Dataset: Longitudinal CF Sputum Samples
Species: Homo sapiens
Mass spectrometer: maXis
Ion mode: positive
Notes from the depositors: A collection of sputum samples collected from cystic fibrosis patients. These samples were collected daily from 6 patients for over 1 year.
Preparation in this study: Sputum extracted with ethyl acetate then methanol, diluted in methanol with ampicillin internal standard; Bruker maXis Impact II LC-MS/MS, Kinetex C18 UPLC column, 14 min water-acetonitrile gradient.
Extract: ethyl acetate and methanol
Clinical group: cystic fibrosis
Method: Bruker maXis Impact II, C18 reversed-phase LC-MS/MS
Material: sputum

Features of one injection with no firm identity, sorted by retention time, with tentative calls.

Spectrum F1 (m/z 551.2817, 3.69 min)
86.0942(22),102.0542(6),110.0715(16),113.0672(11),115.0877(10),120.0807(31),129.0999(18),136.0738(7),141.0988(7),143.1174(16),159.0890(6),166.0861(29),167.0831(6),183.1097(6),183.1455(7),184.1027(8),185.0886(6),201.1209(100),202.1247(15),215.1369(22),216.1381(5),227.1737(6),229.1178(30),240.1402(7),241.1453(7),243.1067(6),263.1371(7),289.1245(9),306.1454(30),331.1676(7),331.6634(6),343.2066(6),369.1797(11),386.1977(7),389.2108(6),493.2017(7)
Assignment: Ion C25H39N6O8+, likely [M+H]+ of C25H38N6O8; structure open. Estimated probability 0.79.
Peak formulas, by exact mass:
- 102.0542: C4H8NO2+
- 120.0807: C8H10N+
- 136.0738: C8H10NO+
- 143.1174: C7H15N2O+
- 167.0831: C13H11+
- 201.1209: C9H17N2O3+
- 215.1369: C10H19N2O3+
- 227.1737: C12H23N2O2+
- 263.1371: C14H19N2O3+
- 306.1454: C17H22O5+•
- 369.1797: C21H25N2O4+
- 386.1977: C16H28N5O6+
- 389.2108: C15H29N6O6+
- 493.2017: C21H29N6O8+ loss of C4H10

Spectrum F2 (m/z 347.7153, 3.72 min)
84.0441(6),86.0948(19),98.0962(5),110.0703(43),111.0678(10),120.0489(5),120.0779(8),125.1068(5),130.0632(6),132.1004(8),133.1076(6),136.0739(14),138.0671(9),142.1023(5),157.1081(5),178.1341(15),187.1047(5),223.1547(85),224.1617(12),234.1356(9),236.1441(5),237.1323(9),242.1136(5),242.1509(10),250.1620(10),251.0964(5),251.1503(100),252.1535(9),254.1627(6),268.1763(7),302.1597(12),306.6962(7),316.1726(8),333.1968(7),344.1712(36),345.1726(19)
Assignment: Small ions: 98.0962 C6H12N+, 86.0948 C5H12N+, 84.0441 C4H6NO+.

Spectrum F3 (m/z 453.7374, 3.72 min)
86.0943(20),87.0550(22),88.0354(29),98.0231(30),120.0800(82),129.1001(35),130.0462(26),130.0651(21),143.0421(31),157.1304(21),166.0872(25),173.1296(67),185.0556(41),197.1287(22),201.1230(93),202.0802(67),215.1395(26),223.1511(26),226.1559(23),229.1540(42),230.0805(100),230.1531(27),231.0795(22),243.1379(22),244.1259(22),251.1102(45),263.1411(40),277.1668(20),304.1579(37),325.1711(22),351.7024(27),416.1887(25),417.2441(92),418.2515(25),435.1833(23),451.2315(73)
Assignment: Small ions: 130.0651 C9H8N+, 120.0800 C8H10N+, 98.0231 C4H4NO2+, 87.0550 C3H7N2O+.

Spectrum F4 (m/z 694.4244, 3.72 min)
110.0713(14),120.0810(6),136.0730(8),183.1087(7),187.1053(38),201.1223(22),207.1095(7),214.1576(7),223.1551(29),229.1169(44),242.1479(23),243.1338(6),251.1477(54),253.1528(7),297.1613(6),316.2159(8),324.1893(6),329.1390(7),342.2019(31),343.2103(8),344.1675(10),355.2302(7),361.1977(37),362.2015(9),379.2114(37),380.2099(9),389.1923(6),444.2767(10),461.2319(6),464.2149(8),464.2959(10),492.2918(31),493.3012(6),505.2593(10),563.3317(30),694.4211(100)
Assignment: Ion C32H56N9O8+, likely [M+H]+ of C32H55N9O8; structure open. This scan alone may not settle the call. Estimated probability 0.85.
Peak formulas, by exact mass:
- 110.0713: C5H8N3+
- 187.1053: C8H15N2O3+
- 201.1223: C9H17N2O3+
- 214.1576: C15H20N+
- 242.1479: C11H20N3O3+
- 243.1338: C12H15N6+
- 461.2319: C18H33N6O8+
- 464.2149: C15H30N9O8+
- 505.2593: C25H37N4O7+
- 694.4211: C32H56N9O8+ precursor

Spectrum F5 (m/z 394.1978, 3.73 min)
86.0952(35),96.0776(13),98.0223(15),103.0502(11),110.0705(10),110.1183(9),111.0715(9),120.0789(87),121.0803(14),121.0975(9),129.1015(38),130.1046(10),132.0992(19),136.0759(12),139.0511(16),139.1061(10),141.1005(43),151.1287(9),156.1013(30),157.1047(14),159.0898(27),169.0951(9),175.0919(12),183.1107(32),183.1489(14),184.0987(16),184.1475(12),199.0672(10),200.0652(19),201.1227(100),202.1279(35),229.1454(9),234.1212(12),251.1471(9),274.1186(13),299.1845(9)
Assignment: Best ion formula, uncertain: C19H28N3O6+. Estimated probability 0.61.
Structure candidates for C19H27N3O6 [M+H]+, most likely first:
- Asp-Leu-Phe, CC(C)CC(NC(=O)C(N)CC(=O)O)C(=O)NC(Cc1ccccc1)C(=O)O (31%)
- Leu-Asp-Phe, CC(C)CC(N)C(=O)NC(CC(=O)O)C(=O)NC(Cc1ccccc1)C(=O)O (10%)
- Asp-Ile-Phe, CCC(C)C(NC(=O)C(N)CC(=O)O)C(=O)NC(Cc1ccccc1)C(=O)O (5%)
- other (54%)
Peak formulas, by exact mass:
- 86.0952: C5H12N+
- 98.0223: C4H4NO2+
- 103.0502: C3H7N2O2+
- 110.0705: C5H8N3+
- 120.0789: C8H10N+
- 129.1015: C6H13N2O+
- 141.1005: C7H13N2O+
- 156.1013: C8H14NO2+
- 159.0898: C10H11N2+
- 169.0951: C8H13N2O2+
- 183.1107: C9H15N2O2+
- 183.1489: C10H19N2O+
- 184.0987: C12H12N2+•
- 200.0652: C7H10N3O4+
- 201.1227: C9H17N2O3+
- 234.1212: C12H16N3O2+
- 251.1471: C11H23O6+
- 274.1186: C16H18O4+•
- 299.1845: C16H27O5+ loss of C3HN3O

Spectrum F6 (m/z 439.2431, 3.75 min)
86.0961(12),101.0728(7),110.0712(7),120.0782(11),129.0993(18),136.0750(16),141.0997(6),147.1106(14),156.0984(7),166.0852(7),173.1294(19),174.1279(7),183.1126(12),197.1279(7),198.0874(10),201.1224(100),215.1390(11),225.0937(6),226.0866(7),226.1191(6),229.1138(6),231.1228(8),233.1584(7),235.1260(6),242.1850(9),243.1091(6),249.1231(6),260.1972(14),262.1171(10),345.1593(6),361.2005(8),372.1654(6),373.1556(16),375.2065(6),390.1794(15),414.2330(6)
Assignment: Best ion formula, uncertain: C22H35N2O7+. This scan alone may not settle the call. Estimated probability 0.80.
Peak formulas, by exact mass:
- 86.0961: C5H12N+
- 136.0750: C8H10NO+
- 147.1106: C6H15N2O2+
- 166.0852: C9H12NO2+
- 197.1279: C10H17N2O2+
- 198.0874: C10H14O4+•
- 201.1224: C9H17N2O3+
- 225.0937: C8H17O7+
- 235.1260: C9H19N2O5+
- 260.1972: C17H26NO+
- 361.2005: C21H29O5+ loss of CH6N2O2

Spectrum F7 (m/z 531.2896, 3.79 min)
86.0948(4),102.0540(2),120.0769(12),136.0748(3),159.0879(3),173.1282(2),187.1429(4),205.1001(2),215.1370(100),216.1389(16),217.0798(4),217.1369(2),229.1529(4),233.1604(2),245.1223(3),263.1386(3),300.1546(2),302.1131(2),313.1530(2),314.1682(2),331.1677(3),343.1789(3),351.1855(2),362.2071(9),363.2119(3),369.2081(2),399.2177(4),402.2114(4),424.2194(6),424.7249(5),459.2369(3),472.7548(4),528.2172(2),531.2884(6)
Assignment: Formula candidates: C25H43N2O10+ (score 0.09, explains 80%).

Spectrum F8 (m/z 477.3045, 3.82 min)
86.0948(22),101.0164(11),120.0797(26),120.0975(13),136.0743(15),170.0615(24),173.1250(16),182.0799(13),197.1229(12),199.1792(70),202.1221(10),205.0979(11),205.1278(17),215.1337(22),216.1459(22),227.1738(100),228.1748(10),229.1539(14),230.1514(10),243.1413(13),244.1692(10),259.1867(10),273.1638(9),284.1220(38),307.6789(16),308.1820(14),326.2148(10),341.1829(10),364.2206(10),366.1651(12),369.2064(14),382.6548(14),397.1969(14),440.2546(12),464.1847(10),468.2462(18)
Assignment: Small ions: 120.0797 C8H10N+, 86.0948 C5H12N+.

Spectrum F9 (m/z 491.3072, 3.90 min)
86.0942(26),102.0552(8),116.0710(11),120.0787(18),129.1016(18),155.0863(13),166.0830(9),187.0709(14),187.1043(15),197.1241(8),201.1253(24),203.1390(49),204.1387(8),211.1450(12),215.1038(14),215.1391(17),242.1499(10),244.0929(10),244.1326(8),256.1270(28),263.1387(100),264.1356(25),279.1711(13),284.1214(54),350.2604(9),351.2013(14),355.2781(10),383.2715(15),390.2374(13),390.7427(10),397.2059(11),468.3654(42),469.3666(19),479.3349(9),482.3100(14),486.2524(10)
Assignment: Small ions: 129.1016 C6H13N2O+, 102.0552 C4H8NO2+.

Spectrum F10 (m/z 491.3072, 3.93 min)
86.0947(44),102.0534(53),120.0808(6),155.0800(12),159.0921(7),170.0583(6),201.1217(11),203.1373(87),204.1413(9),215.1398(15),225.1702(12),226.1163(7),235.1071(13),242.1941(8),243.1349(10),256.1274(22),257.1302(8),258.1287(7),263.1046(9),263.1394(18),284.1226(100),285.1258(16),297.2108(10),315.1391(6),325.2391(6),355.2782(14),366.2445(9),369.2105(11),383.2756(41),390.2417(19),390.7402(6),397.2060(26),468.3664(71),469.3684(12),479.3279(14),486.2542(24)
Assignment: Small ions: 120.0808 C8H10N+, 102.0534 C4H8NO2+, 86.0947 C5H12N+.

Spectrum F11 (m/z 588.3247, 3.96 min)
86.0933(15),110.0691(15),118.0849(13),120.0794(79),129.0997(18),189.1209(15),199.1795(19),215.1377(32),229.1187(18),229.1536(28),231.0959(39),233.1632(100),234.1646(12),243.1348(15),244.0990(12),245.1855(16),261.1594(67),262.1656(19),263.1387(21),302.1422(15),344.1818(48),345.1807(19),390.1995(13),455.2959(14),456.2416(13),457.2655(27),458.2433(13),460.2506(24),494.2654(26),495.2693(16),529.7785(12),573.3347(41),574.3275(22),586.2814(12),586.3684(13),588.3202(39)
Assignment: Small ions: 120.0794 C8H10N+, 118.0849 C5H12NO2+.

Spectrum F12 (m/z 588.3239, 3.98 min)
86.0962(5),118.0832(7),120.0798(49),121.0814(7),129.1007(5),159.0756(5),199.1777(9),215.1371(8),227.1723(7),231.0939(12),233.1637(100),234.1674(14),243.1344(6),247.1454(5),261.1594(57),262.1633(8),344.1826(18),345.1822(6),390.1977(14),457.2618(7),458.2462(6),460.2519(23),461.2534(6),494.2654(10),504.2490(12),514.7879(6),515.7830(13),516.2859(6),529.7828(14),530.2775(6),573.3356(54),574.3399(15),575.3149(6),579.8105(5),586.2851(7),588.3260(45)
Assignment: Small ions: 120.0798 C8H10N+, 86.0962 C5H12N+.

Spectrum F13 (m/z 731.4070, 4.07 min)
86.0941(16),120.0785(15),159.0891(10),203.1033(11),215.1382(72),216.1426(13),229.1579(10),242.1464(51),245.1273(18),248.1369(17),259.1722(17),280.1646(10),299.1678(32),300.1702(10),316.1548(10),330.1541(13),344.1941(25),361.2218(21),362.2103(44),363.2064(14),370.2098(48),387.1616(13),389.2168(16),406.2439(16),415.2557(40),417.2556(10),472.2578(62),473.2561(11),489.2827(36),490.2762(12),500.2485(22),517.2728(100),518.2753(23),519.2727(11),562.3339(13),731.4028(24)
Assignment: Ion C35H55N8O9+, likely [M+H]+ of C35H54N8O9; structure open. Likely class: Polypeptides. Estimated probability 0.78.
Peak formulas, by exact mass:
- 203.1033: C9H11N6+
- 215.1382: C10H19N2O3+
- 229.1579: C16H21O+
- 245.1273: C14H17N2O2+
- 248.1369: C13H18N3O2+
- 344.1941: C19H26N3O3+
- 370.2098: C21H28N3O3+
- 500.2485: C25H34N5O6+
- 731.4028: C35H55N8O9+ precursor

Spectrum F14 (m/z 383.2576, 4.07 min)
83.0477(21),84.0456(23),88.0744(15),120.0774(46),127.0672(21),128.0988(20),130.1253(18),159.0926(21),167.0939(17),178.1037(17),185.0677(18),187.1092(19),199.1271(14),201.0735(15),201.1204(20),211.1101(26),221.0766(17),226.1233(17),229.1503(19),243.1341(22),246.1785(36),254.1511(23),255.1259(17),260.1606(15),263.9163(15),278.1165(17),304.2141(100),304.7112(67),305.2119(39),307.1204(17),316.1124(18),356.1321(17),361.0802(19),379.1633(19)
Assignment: Best ion formula, uncertain: C25H35O3+. Some main peaks are unassigned, so the spectrum may be mixed.

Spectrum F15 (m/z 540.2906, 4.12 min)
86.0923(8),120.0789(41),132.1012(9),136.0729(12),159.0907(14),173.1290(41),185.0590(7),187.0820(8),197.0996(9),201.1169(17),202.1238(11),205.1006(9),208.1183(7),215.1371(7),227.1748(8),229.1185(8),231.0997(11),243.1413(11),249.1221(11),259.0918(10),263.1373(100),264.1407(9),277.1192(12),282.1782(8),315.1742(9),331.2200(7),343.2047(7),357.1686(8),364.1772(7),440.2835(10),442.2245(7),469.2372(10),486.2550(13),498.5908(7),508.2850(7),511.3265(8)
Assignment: Losses from the precursor: 3 H2O to 486.2550. Small ions: 132.1012 C6H14NO2+.

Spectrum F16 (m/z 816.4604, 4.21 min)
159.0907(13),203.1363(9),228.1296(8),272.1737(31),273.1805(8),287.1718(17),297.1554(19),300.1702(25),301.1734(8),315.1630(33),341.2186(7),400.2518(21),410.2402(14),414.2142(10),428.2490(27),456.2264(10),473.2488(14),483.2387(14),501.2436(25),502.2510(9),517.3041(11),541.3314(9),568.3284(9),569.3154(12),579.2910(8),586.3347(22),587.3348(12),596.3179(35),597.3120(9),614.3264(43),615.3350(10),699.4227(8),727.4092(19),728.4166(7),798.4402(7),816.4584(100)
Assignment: Best ion formula, uncertain: C39H62N9O10+. Estimated probability 0.52.
Peak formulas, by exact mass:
- 159.0907: C10H11N2+
- 272.1737: C16H22N3O+
- 586.3347: C33H48NO8+
- 727.4092: C36H55N8O8+ loss of C3H7NO2
- 798.4402: C39H60N9O9+ loss of H2O
- 816.4584: C39H62N9O10+ precursor
